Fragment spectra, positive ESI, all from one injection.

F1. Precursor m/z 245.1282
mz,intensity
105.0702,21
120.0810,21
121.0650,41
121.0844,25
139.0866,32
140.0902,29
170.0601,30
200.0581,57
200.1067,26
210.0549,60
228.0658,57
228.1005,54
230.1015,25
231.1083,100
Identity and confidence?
Ion formula probably C14H17N2O2+. Eluted at 9.4 min.

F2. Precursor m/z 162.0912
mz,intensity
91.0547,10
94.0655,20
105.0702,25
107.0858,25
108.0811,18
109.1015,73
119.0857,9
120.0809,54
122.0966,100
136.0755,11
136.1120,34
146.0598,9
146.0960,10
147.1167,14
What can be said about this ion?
Ion formula probably C10H12NO+. Eluted at 9.6 min.
Annotated peaks: m/z 91.0547 C7H7+ | m/z 94.0655 C6H8N+ | m/z 105.0702 C8H9+ | m/z 107.0858 C8H11+ | m/z 108.0811 C7H10N+ | m/z 119.0857 C9H11+ | m/z 120.0809 C8H10N+ | m/z 136.0755 C8H10NO+ | m/z 146.0598 C9H8NO+

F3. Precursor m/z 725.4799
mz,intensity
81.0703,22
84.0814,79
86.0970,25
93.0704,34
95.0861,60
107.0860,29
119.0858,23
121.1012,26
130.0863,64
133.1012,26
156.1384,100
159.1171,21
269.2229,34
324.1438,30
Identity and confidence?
By mass alone: 159.1171 C12H15+, 156.1384 C9H18NO+, 133.1012 C10H13+, 130.0863 C6H12NO2+, 121.1012 C9H13+, 119.0858 C9H11+, 107.0860 C8H11+, 95.0861 C7H11+, 93.0704 C7H9+, 86.0970 C5H12N+, 84.0814 C5H10N+, 81.0703 C6H9+. Often a marker: 86.0970 (leucine or isoleucine immonium), 84.0814 (lysine or pipecolate immonium); isomers are possible. Candidate ion formulas, none certain: C35H69N2O13+ (score 0.11, explains 100%). Eluted at 9.6 min.

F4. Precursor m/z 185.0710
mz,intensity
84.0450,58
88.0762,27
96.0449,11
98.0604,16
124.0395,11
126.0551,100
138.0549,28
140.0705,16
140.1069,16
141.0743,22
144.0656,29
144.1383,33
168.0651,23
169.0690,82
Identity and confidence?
By mass alone: 88.0762 C4H10NO+, 84.0450 C4H6NO+. Often a marker: 84.0450 (glutamate or glutamine fragment); isomers are possible. Eluted at 9.7 min.

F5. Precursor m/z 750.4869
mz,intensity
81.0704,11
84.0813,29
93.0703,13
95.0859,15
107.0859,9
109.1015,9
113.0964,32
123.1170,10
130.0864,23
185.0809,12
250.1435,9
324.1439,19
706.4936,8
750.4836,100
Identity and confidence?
By mass alone: 130.0864 C6H12NO2+, 123.1170 C9H15+, 113.0964 C7H13O+, 109.1015 C8H13+, 107.0859 C8H11+, 95.0859 C7H11+, 93.0703 C7H9+, 84.0813 C5H10N+, 81.0704 C6H9+. Often a marker: 84.0813 (lysine or pipecolate immonium); isomers are possible. Candidate ion formulas, none certain: C45H69NO6P+ (score 0.17, explains 96%). Eluted at 9.7 min.

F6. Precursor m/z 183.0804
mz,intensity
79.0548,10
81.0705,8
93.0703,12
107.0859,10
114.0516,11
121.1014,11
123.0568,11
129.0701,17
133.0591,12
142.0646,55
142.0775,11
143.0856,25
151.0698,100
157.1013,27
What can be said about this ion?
Ion formula probably C13H11O+. Possibly formed in the source. Much of the strong signal is not assigned to this ion. Eluted at 9.8 min.

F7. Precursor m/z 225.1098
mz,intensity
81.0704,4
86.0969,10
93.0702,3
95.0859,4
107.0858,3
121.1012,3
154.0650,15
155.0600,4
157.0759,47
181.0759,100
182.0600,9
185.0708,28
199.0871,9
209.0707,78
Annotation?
Composition C10H18NaO4+; not identified further. Another ion of the same compound would help confirm this. Much of the strong signal is not assigned to this ion. Eluted at 9.9 min.

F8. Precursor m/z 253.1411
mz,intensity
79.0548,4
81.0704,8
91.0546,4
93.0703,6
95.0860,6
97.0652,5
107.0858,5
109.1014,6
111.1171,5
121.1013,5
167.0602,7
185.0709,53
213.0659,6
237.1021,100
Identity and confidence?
Composition C12H22NaO4+; not identified further. Another ion of the same compound would help confirm this. Much of the strong signal is not assigned to this ion. Eluted at 10.0 min.

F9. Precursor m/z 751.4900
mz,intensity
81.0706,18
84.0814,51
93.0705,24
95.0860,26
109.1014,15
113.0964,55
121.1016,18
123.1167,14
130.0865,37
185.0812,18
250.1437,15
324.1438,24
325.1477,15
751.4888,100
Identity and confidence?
By mass alone: 130.0865 C6H12NO2+, 123.1167 C9H15+, 121.1016 C9H13+, 113.0964 C7H13O+, 109.1014 C8H13+, 95.0860 C7H11+, 93.0705 C7H9+, 84.0814 C5H10N+. Often a marker: 84.0814 (lysine or pipecolate immonium); isomers are possible. Eluted at 10.0 min.

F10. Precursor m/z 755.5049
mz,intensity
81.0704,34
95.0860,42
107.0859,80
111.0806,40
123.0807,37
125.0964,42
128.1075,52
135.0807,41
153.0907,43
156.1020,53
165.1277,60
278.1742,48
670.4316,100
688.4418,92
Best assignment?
By mass alone: 165.1277 C11H17O+, 156.1020 C8H14NO2+, 135.0807 C9H11O+, 128.1075 C7H14NO+, 125.0964 C8H13O+, 123.0807 C8H11O+, 111.0806 C7H11O+, 107.0859 C8H11+, 95.0860 C7H11+, 81.0704 C6H9+. Candidate ion formulas, none certain: C40H71N2O11+ (score 0.29, explains 86%). Eluted at 10.0 min.

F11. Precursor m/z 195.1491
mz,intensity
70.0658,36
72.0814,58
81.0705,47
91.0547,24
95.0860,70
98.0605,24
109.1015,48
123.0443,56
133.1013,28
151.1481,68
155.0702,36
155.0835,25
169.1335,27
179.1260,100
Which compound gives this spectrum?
Ion formula probably C11H19N2O+. A better scan would help confirm this. Eluted at 10.1 min.
Annotated peaks: m/z 70.0658 C4H8N+ | m/z 72.0814 C4H10N+ | m/z 81.0705 C6H9+ | m/z 91.0547 C7H7+ | m/z 95.0860 C7H11+ | m/z 98.0605 C5H8NO+ | m/z 109.1015 C8H13+ | m/z 133.1013 C10H13+ | m/z 169.1335 C9H17N2O+

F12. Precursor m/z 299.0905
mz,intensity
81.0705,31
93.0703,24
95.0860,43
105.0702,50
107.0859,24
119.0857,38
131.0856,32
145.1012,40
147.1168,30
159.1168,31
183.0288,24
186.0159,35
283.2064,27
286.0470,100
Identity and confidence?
By mass alone: 159.1168 C12H15+, 147.1168 C11H15+, 145.1012 C11H13+, 131.0856 C10H11+, 119.0857 C9H11+, 107.0859 C8H11+, 105.0702 C8H9+, 95.0860 C7H11+, 93.0703 C7H9+, 81.0705 C6H9+. Eluted at 10.1 min.

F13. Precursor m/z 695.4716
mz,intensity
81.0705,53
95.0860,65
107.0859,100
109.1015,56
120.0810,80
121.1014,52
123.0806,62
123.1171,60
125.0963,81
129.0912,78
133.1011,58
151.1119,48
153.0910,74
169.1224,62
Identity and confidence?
By mass alone: 169.1224 C10H17O2+, 151.1119 C10H15O+, 133.1011 C10H13+, 129.0912 C7H13O2+, 125.0963 C8H13O+, 123.1171 C9H15+, 123.0806 C8H11O+, 121.1014 C9H13+, 120.0810 C8H10N+, 109.1015 C8H13+, 107.0859 C8H11+, 95.0860 C7H11+. Often a marker: 120.0810 (phenylalanine immonium); isomers are possible. Eluted at 10.1 min.

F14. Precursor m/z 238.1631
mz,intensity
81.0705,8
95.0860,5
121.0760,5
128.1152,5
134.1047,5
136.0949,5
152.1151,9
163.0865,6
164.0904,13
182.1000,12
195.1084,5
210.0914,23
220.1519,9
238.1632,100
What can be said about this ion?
Losses from the precursor: H2O to 220.1519, C4H8 to 182.1000. By mass alone: 95.0860 C7H11+, 81.0705 C6H9+. Eluted at 10.2 min.

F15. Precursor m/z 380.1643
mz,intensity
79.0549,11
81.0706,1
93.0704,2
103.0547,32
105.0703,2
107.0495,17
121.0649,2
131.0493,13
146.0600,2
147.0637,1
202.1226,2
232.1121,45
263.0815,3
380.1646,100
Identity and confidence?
C26H22NO2+; most likely C26H22NO2 as [M]+. No structure assigned. Eluted at 10.3 min.
Structure candidates for C26H22NO2 [M]+, most likely first: O=C(O)C(Cc1ccccc1)[n+]1cc(-c2ccccc2)cc(-c2ccccc2)c1 (in silico): 0.07 | O=C(O)C(Cc1ccccc1)[n+]1c(-c2ccccc2)cccc1-c1ccccc1 (in silico): 0.05 | something else: 0.88
Annotated peaks: m/z 79.0549 C6H7+ | m/z 93.0704 C7H9+ | m/z 103.0547 C8H7+ | m/z 105.0703 C8H9+ | m/z 107.0495 C7H7O+ | m/z 131.0493 C9H7O+ | m/z 146.0600 C9H8NO+ | m/z 232.1121 C17H14N+ | m/z 380.1646 precursor

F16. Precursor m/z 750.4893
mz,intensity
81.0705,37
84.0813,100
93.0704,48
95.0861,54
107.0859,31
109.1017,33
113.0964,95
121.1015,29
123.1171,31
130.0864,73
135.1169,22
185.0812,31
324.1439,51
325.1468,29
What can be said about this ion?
By mass alone: 135.1169 C10H15+, 130.0864 C6H12NO2+, 123.1171 C9H15+, 121.1015 C9H13+, 113.0964 C7H13O+, 109.1017 C8H13+, 107.0859 C8H11+, 95.0861 C7H11+, 93.0704 C7H9+, 84.0813 C5H10N+. Often a marker: 84.0813 (lysine or pipecolate immonium); isomers are possible. Eluted at 10.3 min.

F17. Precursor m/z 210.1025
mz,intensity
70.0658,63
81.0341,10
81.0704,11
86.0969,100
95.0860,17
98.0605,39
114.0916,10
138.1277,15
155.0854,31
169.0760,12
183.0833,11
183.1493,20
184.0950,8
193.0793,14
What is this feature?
By mass alone: 155.0854 C12H11+, 114.0916 C6H12NO+, 86.0969 C5H12N+, 81.0704 C6H9+. Often a marker: 86.0969 (leucine or isoleucine immonium); isomers are possible. Eluted at 10.5 min.

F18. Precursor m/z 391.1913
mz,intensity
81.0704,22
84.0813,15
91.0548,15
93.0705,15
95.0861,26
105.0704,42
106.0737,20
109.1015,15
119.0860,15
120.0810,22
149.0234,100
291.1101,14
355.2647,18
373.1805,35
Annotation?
Losses from the precursor: H2O to 373.1805. By mass alone: 120.0810 C8H10N+, 119.0860 C9H11+, 109.1015 C8H13+, 105.0704 C8H9+, 95.0861 C7H11+, 93.0705 C7H9+, 91.0548 C7H7+, 84.0813 C5H10N+, 81.0704 C6H9+. Often a marker: 120.0810 (phenylalanine immonium), 91.0548 (benzyl or tropylium), 84.0813 (lysine or pipecolate immonium); isomers are possible. Eluted at 10.7 min.

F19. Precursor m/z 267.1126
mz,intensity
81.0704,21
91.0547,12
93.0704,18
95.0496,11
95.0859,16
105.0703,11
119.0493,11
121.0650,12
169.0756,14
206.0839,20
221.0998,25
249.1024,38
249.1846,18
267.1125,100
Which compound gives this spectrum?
C16H15N2O2+; most likely C16H14N2O2 as [M+H]+. No structure assigned. A better scan would help confirm this. Eluted at 10.8 min.
Structure candidates for C16H14N2O2 [M+H]+, most likely first: CC(=O)CCC(=O)c1nccc2c1[nH]c1ccccc12 (in silico): 0.10 | something else: 0.90
Annotated peaks: m/z 81.0704 C6H9+ | m/z 91.0547 C7H7+ | m/z 93.0704 C7H9+ | m/z 95.0496 C6H7O+ | m/z 105.0703 C8H9+ | m/z 119.0493 C8H7O+ | m/z 121.0650 C8H9O+ | m/z 169.0756 C11H9N2+ | m/z 206.0839 C14H10N2+• | m/z 249.1024 C16H13N2O+ | m/z 267.1125 precursor

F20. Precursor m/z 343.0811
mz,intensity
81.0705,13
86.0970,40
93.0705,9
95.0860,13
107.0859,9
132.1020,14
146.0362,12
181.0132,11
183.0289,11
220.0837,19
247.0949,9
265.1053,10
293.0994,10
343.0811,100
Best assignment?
By mass alone: 132.1020 C6H14NO2+, 107.0859 C8H11+, 95.0860 C7H11+, 93.0705 C7H9+, 86.0970 C5H12N+, 81.0705 C6H9+. Often a marker: 86.0970 (leucine or isoleucine immonium); isomers are possible. Eluted at 10.8 min.

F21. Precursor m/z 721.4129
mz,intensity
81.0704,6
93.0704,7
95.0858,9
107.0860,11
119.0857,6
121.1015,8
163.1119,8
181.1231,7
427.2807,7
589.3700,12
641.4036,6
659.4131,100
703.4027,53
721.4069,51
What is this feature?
Losses from the precursor: H2O to 703.4027. Candidate ion formulas, none certain: C44H54FN4O4+ (score 0.77, explains 100%). Top candidate: [M+H]+ of C44H53FN4O4. Under C44H54FN4O4+: peaks explained: 703.4027 C44H52FN4O3+, 659.4131 C43H52FN4O+, 641.4036 C43H50FN4+, 427.2807 C31H36F+, 163.1119 C11H15O+, 119.0857 C9H11+, 95.0858 C7H11+, 81.0704 C6H9+. Eluted at 11.0 min.

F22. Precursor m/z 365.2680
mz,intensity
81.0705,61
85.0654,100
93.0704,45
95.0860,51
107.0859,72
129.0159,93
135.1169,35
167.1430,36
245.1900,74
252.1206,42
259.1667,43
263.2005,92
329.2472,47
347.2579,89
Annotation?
Losses from the precursor: H2O to 347.2579, 2 H2O to 329.2472. By mass alone: 167.1430 C11H19O+, 135.1169 C10H15+, 107.0859 C8H11+, 95.0860 C7H11+, 93.0704 C7H9+, 85.0654 C5H9O+, 81.0705 C6H9+. Eluted at 11.0 min.

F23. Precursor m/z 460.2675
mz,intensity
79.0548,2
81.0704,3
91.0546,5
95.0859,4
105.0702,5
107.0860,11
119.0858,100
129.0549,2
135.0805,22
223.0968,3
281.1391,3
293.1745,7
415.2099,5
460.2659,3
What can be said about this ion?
By mass alone: 135.0805 C9H11O+, 119.0858 C9H11+, 107.0860 C8H11+, 91.0546 C7H7+. Candidate ion formulas, none certain: C24H39NNaO6+ (score 0.08, explains 100%). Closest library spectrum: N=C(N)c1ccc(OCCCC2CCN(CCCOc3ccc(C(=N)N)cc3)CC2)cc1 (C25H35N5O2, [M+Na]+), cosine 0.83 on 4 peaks; too weak to name it. Eluted at 11.2 min.

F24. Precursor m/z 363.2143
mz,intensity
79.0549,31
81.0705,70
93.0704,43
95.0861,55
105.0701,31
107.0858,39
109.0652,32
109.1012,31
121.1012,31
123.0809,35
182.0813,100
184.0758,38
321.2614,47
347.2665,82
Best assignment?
By mass alone: 123.0809 C8H11O+, 121.1012 C9H13+, 109.1012 C8H13+, 109.0652 C7H9O+, 107.0858 C8H11+, 105.0701 C8H9+, 95.0861 C7H11+, 93.0704 C7H9+, 81.0705 C6H9+, 79.0549 C6H7+. Eluted at 11.4 min.

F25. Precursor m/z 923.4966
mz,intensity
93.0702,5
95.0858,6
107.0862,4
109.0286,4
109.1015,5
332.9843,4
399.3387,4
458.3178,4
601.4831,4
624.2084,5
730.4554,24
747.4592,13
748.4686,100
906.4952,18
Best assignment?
Composition C46H76NaO17+; not identified further. Another ion of the same compound would help confirm this. Eluted at 11.4 min.

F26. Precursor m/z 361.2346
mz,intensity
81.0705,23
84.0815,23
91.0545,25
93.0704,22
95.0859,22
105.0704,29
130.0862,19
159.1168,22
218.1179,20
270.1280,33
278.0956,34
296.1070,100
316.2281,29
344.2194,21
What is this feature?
By mass alone: 159.1168 C12H15+, 130.0862 C6H12NO2+, 105.0704 C8H9+, 95.0859 C7H11+, 93.0704 C7H9+, 91.0545 C7H7+, 81.0705 C6H9+. Often a marker: 91.0545 (benzyl or tropylium); isomers are possible. Eluted at 11.5 min.

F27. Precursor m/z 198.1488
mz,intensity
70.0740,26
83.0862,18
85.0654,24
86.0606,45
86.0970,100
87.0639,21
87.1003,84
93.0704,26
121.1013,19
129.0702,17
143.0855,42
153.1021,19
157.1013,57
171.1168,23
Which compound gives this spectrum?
Ion formula probably C11H20NO2+. Eluted at 11.5 min.
Annotated peaks: m/z 83.0862 C6H11+ | m/z 85.0654 C5H9O+ | m/z 86.0606 C4H8NO+ | m/z 86.0970 C5H12N+ | m/z 93.0704 C7H9+ | m/z 121.1013 C9H13+

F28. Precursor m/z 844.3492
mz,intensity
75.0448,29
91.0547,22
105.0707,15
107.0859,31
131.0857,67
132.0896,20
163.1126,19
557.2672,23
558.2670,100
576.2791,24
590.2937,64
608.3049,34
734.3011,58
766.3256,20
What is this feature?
By mass alone: 131.0857 C10H11+, 107.0859 C8H11+, 91.0547 C7H7+. Often a marker: 91.0547 (benzyl or tropylium); isomers are possible. Eluted at 11.7 min.

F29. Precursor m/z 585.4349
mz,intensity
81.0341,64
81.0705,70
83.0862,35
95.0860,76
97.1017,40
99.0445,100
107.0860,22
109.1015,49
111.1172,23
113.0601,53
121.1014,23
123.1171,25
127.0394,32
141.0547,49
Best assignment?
Candidate ion formulas, none certain: C33H61O8+ (score 0.54, explains 97%). Top candidate: [M+H]+ of C33H60O8. Under C33H61O8+: fragments: 141.0547 C7H9O3+, 127.0394 C6H7O3+, 123.1171 C9H15+, 121.1014 C9H13+, 113.0601 C6H9O2+, 111.1172 C8H15+, 109.1015 C8H13+, 107.0860 C8H11+, 99.0445 C5H7O2+, 97.1017 C7H13+, 95.0860 C7H11+, 83.0862 C6H11+, 81.0705 C6H9+, 81.0341 C5H5O+. Eluted at 11.8 min.

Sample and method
Mass spectrometer: Q Exactive
Sample metadata: run type: medium control; medium: MYM; extract: methanol
Data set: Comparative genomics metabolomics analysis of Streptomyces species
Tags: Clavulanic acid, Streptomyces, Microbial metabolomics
